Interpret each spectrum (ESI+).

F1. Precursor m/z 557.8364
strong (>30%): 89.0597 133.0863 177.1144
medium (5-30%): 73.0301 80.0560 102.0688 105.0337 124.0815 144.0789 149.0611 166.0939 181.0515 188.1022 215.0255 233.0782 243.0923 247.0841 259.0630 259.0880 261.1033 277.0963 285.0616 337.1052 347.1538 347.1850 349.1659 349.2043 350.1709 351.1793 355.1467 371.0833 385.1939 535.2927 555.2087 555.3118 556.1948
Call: By mass alone: 89.0597 C4H9O2+, 73.0301 C3H5O2+. Commonly read as 89.0597 (polyethylene glycol unit), though other structures fit. tR 241 s.

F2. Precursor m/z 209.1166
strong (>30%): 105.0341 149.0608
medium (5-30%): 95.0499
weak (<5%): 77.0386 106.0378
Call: C12H17O3+; most likely C12H16O3 as [M+H]+. No structure assigned. Likely class: Benzene and substituted derivatives. This scan alone may not settle the call. tR 242 s.
Assigned peaks: 95.0499 C6H7O+; 105.0341 C7H5O+; 149.0608 C9H9O2+
Candidates for C12H16O3 [M+H]+, with the chance of each: 2-propoxyethyl benzoate, CCCOCCOC(=O)c1ccccc1: 0.30; 2-propan-2-yloxyethyl benzoate, CC(C)OCCOC(=O)c1ccccc1: 0.08; something else: 0.62

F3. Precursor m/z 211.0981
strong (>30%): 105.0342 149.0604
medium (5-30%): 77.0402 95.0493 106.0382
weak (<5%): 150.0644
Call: [M+H]+ of C11H14O4, probably 2-(2-Hydroxyethoxy)ethyl benzoate, O=C(OCCOCCO)c1ccccc1. Likely class: Benzene and substituted derivatives. tR 245 s.
Assigned peaks: 77.0402 C6H5+ phenyl; 95.0493 C6H7O+; 105.0342 C7H5O+ benzoyl; 149.0604 C9H9O2+ (piece *CCOC(=O)c1ccccc1)
Candidates for C11H14O4 [M+H]+, with the chance of each: 2-(2-Hydroxyethoxy)ethyl benzoate, O=C(OCCOCCO)c1ccccc1: 0.75; something else: 0.25

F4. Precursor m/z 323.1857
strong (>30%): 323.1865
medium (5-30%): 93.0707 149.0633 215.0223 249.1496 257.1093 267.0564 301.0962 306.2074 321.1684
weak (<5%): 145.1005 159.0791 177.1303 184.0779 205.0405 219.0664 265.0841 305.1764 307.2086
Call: Ion formula probably C18H27O5+. This scan alone may not settle the call. tR 249 s.

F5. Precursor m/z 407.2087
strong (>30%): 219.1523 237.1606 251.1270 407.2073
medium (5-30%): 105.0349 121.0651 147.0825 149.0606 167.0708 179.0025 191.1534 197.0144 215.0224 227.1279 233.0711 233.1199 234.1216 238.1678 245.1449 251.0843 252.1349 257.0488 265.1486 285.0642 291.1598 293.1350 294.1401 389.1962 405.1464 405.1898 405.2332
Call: Ion formula probably C22H31O7+. This scan alone may not settle the call. tR 251 s.

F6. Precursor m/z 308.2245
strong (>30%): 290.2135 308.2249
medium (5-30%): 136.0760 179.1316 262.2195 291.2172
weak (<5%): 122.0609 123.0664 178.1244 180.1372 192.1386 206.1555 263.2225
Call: C18H30NO3+; most likely C18H29NO3 as [M+H]+. No structure assigned. This scan alone may not settle the call. tR 255 s.
Assigned peaks: 122.0609 C7H8NO+; 136.0760 C8H10NO+; 178.1244 C11H16NO+; 192.1386 C12H18NO+; 290.2135 C18H28NO2+; 308.2249 C18H30NO3+ (precursor)

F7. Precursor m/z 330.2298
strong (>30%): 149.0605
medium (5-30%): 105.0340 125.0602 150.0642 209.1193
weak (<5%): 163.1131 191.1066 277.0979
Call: C17H32NO5+; most likely C17H28O5 as [M+NH4]+. No structure assigned. This scan alone may not settle the call. tR 262 s.
Assigned peaks: 105.0340 C7H5O+; 125.0602 C7H9O2+; 149.0605 C9H9O2+; 163.1131 C11H15O+

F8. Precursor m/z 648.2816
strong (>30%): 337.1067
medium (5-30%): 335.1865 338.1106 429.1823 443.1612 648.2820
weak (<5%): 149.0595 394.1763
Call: Candidate ion formulas, none certain: C36H42NO10+ (score 0.12, explains 100%). tR 264 s.

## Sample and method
Species: Homo sapiens
Instrument: maXis
Study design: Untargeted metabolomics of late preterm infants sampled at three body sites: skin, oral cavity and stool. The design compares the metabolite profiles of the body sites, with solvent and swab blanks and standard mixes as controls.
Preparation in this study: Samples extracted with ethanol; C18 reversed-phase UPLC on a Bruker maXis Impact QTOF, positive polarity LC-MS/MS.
Material: feces
Method: C18 RP-UPLC maXis Impact positive mode
Clinical group: healthy late preterm infant
